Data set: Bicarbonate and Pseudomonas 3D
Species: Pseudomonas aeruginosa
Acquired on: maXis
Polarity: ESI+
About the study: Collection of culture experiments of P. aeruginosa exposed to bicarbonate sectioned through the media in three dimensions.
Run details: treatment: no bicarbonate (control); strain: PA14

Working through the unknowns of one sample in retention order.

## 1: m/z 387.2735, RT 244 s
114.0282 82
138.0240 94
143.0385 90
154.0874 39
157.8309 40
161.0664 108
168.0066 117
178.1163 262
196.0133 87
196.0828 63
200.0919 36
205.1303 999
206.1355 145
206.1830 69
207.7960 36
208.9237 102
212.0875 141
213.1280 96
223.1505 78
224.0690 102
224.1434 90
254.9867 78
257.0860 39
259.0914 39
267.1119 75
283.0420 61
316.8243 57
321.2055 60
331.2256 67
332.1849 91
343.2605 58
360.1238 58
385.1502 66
Composition C20H36N4NaO2+; not identified further. This scan alone may not settle the call.
Peaks:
- m/z 205.1303 C10H18N2NaO+

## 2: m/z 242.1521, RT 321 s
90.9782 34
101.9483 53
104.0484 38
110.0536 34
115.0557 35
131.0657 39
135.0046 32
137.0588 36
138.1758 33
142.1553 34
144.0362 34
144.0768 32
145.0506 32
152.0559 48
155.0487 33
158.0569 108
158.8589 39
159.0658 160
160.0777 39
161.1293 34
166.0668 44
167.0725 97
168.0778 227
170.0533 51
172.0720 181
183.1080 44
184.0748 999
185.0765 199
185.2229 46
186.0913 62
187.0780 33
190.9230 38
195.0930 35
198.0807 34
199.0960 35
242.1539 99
Ranked ion formulas (unconfirmed): C16H20NO+ (29% of fragment height).

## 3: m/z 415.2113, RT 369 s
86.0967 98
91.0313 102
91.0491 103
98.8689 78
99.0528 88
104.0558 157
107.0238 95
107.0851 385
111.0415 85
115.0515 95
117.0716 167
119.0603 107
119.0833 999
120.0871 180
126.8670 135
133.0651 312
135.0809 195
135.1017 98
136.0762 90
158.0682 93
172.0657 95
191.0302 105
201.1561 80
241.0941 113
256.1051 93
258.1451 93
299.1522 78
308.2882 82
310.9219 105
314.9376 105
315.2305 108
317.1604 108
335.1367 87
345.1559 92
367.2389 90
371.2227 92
Ion C22H32NaO6+, likely [M+Na]+ of C22H32O6; structure open.
Peaks:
- m/z 107.0851 C8H11+
- m/z 111.0415 C4H8NaO2+
- m/z 133.0651 C9H9O+
- m/z 135.0809 C9H11O+
- m/z 135.1017 C6H15O3+
- m/z 191.0302 C8H8NaO4+
Candidates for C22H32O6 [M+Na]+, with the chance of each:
- CC(=O)OCC(=CC(=O)O)CCC1C(C=O)=CC(O)C2C(C)(C)CCCC12C: 0.31
- other: 0.69

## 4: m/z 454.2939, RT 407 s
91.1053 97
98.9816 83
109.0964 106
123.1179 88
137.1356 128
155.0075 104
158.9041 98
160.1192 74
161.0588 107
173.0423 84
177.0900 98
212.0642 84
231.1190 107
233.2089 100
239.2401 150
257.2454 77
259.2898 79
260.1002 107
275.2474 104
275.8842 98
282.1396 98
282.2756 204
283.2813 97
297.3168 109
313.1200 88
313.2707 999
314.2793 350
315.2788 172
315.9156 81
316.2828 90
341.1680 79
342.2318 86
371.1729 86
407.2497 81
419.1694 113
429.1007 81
Ion formula probably C21H45NO7P+.

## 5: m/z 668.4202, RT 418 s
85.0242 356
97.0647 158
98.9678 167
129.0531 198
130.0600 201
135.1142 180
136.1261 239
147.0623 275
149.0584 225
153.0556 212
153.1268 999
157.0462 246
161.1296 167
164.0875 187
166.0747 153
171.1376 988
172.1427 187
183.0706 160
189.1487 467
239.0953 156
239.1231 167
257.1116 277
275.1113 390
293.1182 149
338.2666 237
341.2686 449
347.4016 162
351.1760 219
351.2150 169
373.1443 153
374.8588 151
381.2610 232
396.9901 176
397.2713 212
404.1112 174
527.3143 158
Ion formula probably C32H62NO13+.
Peaks:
- m/z 97.0647 C6H9O+
- m/z 149.0584 C9H9O2+
- m/z 153.0556 C8H9O3+
- m/z 153.1268 C10H17O+
- m/z 171.1376 C10H19O2+
- m/z 189.1487 C10H21O3+
- m/z 239.0953 C15H13NO2+•
- m/z 275.1113 C12H19O7+
- m/z 293.1182 C19H17O3+
- m/z 338.2666 C20H36NO3+
- m/z 341.2686 C20H37O4+
- m/z 351.1760 C26H23O+
- m/z 351.2150 C20H31O5+

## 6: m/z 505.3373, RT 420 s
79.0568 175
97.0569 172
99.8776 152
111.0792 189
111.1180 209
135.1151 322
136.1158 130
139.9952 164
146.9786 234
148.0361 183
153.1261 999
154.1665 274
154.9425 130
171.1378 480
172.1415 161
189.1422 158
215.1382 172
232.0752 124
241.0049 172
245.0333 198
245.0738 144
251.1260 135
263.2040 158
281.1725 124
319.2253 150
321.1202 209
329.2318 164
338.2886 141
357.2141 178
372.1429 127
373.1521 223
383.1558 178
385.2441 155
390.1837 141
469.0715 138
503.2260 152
Likely Rha-C10-C10, CCCCCCCC(CC(=O)O)OC(=O)CC(CCCCCCC)OC1OC(C)C(O)C(O)C1O or a close isomer (C26H48O9, [M+H]+). Some main peaks are unassigned, so the spectrum may be mixed.

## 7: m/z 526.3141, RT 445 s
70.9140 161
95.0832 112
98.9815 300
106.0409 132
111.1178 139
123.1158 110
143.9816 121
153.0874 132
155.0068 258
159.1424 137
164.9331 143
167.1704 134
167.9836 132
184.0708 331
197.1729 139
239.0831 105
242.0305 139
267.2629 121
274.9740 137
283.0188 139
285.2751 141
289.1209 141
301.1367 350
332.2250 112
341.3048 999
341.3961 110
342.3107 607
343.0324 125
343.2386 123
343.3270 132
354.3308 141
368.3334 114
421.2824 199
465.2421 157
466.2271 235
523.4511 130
Tentatively the lipid LPS 18:0 (C24H48NO9P, [M+H]+).

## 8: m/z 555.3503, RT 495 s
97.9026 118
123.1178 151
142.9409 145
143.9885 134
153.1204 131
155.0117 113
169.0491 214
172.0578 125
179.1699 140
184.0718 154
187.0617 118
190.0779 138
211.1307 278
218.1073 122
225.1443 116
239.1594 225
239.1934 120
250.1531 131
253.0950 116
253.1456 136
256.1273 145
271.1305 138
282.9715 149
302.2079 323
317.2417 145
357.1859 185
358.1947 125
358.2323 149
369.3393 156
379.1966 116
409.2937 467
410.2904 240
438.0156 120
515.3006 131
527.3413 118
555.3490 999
Losses from the precursor: C6H10O4 to 409.2937. Low-mass fragments fit 123.1178 C9H15+.

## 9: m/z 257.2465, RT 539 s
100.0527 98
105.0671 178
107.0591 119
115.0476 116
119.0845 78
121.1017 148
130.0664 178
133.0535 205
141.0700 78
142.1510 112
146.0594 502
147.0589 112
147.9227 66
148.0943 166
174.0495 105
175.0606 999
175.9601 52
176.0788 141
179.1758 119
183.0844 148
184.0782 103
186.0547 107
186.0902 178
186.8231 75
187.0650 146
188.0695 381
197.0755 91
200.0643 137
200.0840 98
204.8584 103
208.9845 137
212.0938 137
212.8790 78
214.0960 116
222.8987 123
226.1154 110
Unknown.

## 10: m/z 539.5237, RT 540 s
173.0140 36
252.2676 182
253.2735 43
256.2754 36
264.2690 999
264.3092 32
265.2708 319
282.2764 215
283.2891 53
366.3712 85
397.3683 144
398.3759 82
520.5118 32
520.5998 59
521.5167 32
Probably Cer 34:1;O2, C34H67NO3, as [M+H]+. The selected precursor is its M+1 isotope peak.

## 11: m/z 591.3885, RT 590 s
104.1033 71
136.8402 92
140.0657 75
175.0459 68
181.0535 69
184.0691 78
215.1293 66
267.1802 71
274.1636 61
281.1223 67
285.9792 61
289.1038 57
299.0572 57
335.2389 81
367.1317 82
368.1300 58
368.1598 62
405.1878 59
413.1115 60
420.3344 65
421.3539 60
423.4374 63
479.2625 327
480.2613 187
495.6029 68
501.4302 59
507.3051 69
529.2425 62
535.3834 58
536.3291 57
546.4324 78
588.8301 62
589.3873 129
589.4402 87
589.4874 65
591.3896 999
Ion formula probably C34H55O8+.

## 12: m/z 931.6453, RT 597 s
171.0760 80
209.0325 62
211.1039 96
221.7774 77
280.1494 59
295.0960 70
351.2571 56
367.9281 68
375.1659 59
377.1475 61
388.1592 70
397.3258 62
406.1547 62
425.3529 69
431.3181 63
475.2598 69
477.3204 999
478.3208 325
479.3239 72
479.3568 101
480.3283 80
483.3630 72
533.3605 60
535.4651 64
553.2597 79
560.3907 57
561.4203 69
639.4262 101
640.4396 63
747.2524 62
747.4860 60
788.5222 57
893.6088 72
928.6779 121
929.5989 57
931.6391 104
Ion C52H92NaO12+, likely [2M+Na]+ of C26H46O6; structure open. Another ion of the same compound would help confirm this.
Peaks:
- m/z 295.0960 C18H15O4+
- m/z 375.1659 C17H27O9+
- m/z 397.3258 C22H46NaO4+
- m/z 431.3181 C27H43O4+
- m/z 479.3568 C25H51O8+
- m/z 535.4651 C32H64NaO4+
- m/z 931.6391 C52H92NaO12+ (precursor)

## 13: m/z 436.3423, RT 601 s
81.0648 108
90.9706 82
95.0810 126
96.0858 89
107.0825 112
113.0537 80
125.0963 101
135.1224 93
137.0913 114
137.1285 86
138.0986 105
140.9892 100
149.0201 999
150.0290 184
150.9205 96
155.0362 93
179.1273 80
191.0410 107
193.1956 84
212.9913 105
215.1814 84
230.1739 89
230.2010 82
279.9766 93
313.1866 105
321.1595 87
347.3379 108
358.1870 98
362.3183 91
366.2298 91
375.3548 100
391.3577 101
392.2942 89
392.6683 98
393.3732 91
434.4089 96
Ion formula probably C26H46NO4+. This scan alone may not settle the call. Some main peaks are unassigned, so the spectrum may be mixed.

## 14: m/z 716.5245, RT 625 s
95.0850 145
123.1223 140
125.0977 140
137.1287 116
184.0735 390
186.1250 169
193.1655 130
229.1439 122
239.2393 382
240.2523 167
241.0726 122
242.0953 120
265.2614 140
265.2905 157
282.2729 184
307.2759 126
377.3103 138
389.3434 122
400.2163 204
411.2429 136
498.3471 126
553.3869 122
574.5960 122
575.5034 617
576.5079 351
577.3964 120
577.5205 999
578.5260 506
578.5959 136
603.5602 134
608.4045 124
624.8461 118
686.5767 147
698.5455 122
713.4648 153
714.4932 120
Ion formula probably C39H75NO8P+.

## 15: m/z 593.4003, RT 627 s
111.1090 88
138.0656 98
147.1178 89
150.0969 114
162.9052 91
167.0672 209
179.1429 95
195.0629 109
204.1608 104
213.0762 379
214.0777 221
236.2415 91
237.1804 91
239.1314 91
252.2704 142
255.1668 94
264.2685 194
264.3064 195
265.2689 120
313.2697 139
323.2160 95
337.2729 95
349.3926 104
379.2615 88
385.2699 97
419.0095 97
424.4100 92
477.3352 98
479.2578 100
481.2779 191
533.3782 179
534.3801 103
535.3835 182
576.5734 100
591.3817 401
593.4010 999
Losses from the precursor: C2H4O2 to 533.3782. Low-mass fragments fit 147.1178 C11H15+.

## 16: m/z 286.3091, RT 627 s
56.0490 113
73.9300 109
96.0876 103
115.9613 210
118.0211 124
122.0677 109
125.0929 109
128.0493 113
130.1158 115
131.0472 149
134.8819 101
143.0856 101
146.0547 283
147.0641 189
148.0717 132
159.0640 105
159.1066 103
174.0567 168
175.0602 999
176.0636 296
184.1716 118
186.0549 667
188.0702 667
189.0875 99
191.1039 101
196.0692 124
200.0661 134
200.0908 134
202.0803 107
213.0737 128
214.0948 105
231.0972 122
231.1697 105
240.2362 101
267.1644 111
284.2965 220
Low-mass fragments fit 56.0490 C3H6N+.
